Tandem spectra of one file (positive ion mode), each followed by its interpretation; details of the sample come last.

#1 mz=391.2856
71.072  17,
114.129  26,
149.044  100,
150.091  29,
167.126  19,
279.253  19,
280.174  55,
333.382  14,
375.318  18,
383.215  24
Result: Ion formula probably C24H39O4+. A better scan would help confirm this. Much of the strong signal is not assigned to this ion. RT 2.0 min.

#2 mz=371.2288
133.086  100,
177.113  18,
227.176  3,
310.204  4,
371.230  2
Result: Tentatively Octaethylene glycol, OCCOCCOCCOCCOCCOCCOCCOCCO (C16H34O9, [M+H]+). RT 2.5 min.
Peaks: 133.086 C6H13O3+; 177.113 C8H17O4+ loss of C8H18O5; 371.230 C16H35O9+ precursor
Chance of each structure for C16H34O9 [M+H]+: Octaethylene glycol, OCCOCCOCCOCCOCCOCCOCCOCCO: 0.66; CCOCCOCCOCCOOCCOCCOCCOCCO: 0.03; none of these: 0.31

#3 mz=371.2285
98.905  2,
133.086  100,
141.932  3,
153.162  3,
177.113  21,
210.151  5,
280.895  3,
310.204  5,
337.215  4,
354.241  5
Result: The ion is C16H35O9+. A better scan would help confirm this. RT 2.3 min.
Peaks: 133.086 C6H13O3+; 177.113 C8H17O4+ loss of C8H18O5

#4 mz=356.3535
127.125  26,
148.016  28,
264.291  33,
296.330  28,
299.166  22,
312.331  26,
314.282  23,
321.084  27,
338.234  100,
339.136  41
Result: Ion formula probably C22H46NO2+. A better scan would help confirm this. Much of the strong signal is not assigned to this ion. RT 2.2 min.

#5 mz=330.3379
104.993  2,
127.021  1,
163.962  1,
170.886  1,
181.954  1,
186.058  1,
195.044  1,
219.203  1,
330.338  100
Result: Ion formula probably C20H44NO2+. A better scan would help confirm this. RT 2.0 min.

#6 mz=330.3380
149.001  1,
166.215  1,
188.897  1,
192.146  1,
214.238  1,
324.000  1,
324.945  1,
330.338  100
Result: Ion formula probably C20H44NO2+. A better scan would help confirm this. RT 1.9 min.

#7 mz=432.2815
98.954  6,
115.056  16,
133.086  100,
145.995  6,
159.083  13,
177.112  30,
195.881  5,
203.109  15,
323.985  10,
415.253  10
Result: [M+NH4]+ of C18H38O10, probably Nonaethylene glycol, OCCOCCOCCOCCOCCOCCOCCOCCOCCO. A better scan would help confirm this. RT 2.8 min.
Peaks: 133.086 C6H13O3+ (piece *CCOCCOCCO); 177.112 C8H17O4+ (piece *CCOCCOCCOCCO); 415.253 C18H39O10+ loss of NH3
Chance of each structure for C18H38O10 [M+NH4]+: Nonaethylene glycol, OCCOCCOCCOCCOCCOCCOCCOCCOCCO: 0.75; none of these: 0.25

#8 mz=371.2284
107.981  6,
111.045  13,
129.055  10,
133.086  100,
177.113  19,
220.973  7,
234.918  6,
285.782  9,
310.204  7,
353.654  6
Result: Tentatively Octaethylene glycol, OCCOCCOCCOCCOCCOCCOCCOCCO (C16H34O9, [M+H]+). RT 2.6 min.
Peaks: 111.045 C6H7O2+; 129.055 C6H9O3+; 133.086 C6H13O3+; 177.113 C8H17O4+ loss of C8H18O5
Chance of each structure for C16H34O9 [M+H]+: Octaethylene glycol, OCCOCCOCCOCCOCCOCCOCCOCCO: 0.64; CCOCCOCCOCCOOCCOCCOCCOCCO: 0.03; none of these: 0.33

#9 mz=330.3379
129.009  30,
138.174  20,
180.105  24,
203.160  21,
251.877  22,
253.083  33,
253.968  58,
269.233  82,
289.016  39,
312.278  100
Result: Ion formula probably C20H44NO2+. A better scan would help confirm this. Much of the strong signal is not assigned to this ion. RT 2.0 min.

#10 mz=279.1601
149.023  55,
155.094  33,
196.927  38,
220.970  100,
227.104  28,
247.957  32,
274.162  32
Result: Ion formula probably C16H23O4+. A better scan would help confirm this. RT 2.1 min.

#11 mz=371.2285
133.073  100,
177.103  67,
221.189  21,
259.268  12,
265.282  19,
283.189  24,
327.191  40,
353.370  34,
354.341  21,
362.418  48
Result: The ion is C16H35O9+. A better scan would help confirm this. Much of the strong signal is not assigned to this ion. RT 2.3 min.

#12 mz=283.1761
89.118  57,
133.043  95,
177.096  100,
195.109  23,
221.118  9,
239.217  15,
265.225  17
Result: The ion is C12H27O7+. A better scan would help confirm this. Much of the strong signal is not assigned to this ion. RT 2.6 min.

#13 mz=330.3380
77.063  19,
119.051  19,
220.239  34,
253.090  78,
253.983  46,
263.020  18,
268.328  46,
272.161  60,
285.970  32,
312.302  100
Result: Ion formula probably C20H44NO2+. A better scan would help confirm this. Much of the strong signal is not assigned to this ion. RT 1.9 min.

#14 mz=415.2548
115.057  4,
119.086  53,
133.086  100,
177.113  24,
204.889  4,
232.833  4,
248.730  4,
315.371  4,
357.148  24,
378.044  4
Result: [M+H]+ of C18H38O10, probably Nonaethylene glycol, OCCOCCOCCOCCOCCOCCOCCOCCOCCO. RT 2.4 min.
Peaks: 119.086 C9H11+; 133.086 C6H13O3+ (piece *CCOCCOCCO); 177.113 C8H17O4+ (piece *CCOCCOCCOCCO)
Chance of each structure for C18H38O10 [M+H]+: Nonaethylene glycol, OCCOCCOCCOCCOCCOCCOCCOCCOCCO: 0.84; none of these: 0.16

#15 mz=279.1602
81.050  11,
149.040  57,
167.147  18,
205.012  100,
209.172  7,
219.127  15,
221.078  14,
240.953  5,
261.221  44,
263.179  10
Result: Ion formula probably C16H23O4+. A better scan would help confirm this. Much of the strong signal is not assigned to this ion. RT 1.9 min.

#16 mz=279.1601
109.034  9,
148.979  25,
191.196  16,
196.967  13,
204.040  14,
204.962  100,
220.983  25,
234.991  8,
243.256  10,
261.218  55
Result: Ion formula probably C16H23O4+. A better scan would help confirm this. Much of the strong signal is not assigned to this ion. RT 2.1 min.

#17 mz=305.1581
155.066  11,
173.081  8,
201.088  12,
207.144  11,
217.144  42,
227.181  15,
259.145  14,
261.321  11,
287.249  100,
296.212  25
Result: Ion formula probably C12H26NaO7+. This ion alone may not settle the call. Much of the strong signal is not assigned to this ion. RT 2.7 min.

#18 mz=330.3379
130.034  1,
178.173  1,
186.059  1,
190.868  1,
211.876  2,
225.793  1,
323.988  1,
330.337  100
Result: Ion formula probably C20H44NO2+. A better scan would help confirm this. RT 2.2 min.

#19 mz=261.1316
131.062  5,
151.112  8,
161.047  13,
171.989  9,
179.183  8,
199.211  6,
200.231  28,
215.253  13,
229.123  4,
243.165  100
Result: Ion formula probably C10H22NaO6+. A better scan would help confirm this. Much of the strong signal is not assigned to this ion. RT 2.5 min.

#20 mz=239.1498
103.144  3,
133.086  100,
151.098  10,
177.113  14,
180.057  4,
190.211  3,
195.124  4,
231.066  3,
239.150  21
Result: Tentatively pentaethylene glycol, OCCOCCOCCOCCOCCO or a related isomer (C10H22O6, [M+H]+). A better scan would help confirm this. RT 2.6 min.
Peaks: 133.086 C6H13O3+ loss of C4H10O3; 177.113 C8H17O4+ loss of C2H6O2; 195.124 C8H19O5+ loss of C2H4O; 239.150 C10H23O6+ precursor
Chance of each structure for C10H22O6 [M+H]+: pentaethylene glycol, OCCOCCOCCOCCOCCO: 0.27; none of these: 0.73

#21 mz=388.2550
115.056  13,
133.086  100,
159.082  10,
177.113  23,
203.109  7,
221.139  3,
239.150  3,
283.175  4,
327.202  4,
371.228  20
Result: [M+NH4]+ of C16H34O9, probably Octaethylene glycol, OCCOCCOCCOCCOCCOCCOCCOCCO. RT 2.6 min.
Peaks: 133.086 C6H13O3+ (piece *CCOCCOCCO); 177.113 C8H17O4+ (piece *CCOCCOCCOCCO); 371.228 C16H35O9+ loss of NH3
Chance of each structure for C16H34O9 [M+NH4]+: Octaethylene glycol, OCCOCCOCCOCCOCCOCCOCCOCCO: 0.89; none of these: 0.11

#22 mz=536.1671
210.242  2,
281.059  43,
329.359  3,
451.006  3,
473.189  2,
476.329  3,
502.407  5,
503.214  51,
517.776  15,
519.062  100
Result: Reads as siloxane background ion. A better scan would help confirm this. RT 2.0 min.

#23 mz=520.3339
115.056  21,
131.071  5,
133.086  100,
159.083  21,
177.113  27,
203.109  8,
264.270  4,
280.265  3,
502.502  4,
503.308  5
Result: [M+NH4]+ of C22H46O12, probably undecaethylene glycol, OCCOCCOCCOCCOCCOCCOCCOCCOCCOCCOCCO. RT 2.6 min.
Peaks: 131.071 C6H11O3+; 133.086 C6H13O3+ (piece *CCOCCOCCO); 177.113 C8H17O4+ (piece *CCOCCOCCOCCO); 503.308 C22H47O12+ loss of NH3
Chance of each structure for C22H46O12 [M+NH4]+: undecaethylene glycol, OCCOCCOCCOCCOCCOCCOCCOCCOCCOCCOCCO: 0.80; none of these: 0.20

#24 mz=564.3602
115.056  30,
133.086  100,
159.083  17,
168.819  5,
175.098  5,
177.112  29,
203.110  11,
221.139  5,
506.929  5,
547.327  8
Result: [M+NH4]+ of C24H50O13, probably dodecaethylene glycol, OCCOCCOCCOCCOCCOCCOCCOCCOCCOCCOCCOCCO. RT 2.6 min.
Peaks: 133.086 C6H13O3+ (piece *CCOCCOCCO); 175.098 C8H15O4+; 177.112 C8H17O4+ (piece *CCOCCOCCOCCO); 221.139 C10H21O5+ (piece *CCOCCOCCOCCOCCO)
Chance of each structure for C24H50O13 [M+NH4]+: dodecaethylene glycol, OCCOCCOCCOCCOCCOCCOCCOCCOCCOCCOCCOCCO: 0.73; none of these: 0.27

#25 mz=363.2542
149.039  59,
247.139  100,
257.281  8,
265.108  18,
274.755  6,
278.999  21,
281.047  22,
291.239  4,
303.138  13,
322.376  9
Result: Ion formula probably C22H35O4+. A better scan would help confirm this. Much of the strong signal is not assigned to this ion. RT 2.0 min.

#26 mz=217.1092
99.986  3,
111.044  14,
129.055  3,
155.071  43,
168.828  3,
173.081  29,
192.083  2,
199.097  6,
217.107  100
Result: Low-mass fragments fit 173.081 C8H13O4+, 155.071 C8H11O3+, 129.055 C6H9O3+. No confident formula. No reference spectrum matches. RT 2.0 min.

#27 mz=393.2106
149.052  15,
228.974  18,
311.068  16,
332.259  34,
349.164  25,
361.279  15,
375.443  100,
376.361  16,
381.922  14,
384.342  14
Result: The ion is C16H34NaO9+. This ion alone may not settle the call. Much of the strong signal is not assigned to this ion. RT 2.7 min.

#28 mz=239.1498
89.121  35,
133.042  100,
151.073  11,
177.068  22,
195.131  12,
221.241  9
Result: Ion formula probably C10H23O6+. A better scan would help confirm this. Much of the strong signal is not assigned to this ion. RT 2.6 min.

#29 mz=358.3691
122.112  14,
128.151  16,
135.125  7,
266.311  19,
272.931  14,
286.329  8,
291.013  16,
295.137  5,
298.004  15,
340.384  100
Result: Ion formula probably C22H48NO2+. A better scan would help confirm this. Much of the strong signal is not assigned to this ion. RT 1.9 min.

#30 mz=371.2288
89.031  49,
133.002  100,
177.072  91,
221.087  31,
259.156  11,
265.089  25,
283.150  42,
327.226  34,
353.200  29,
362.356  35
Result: The ion is C16H35O9+. A better scan would help confirm this. Much of the strong signal is not assigned to this ion. RT 2.5 min.

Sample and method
Organism: Homo sapiens
Acquired on: LTQ Orbitrap Velos
Strain: HEK293T
Time: 48 h
Material: cells
Treatment: viral protein NSP4 plasmid
Data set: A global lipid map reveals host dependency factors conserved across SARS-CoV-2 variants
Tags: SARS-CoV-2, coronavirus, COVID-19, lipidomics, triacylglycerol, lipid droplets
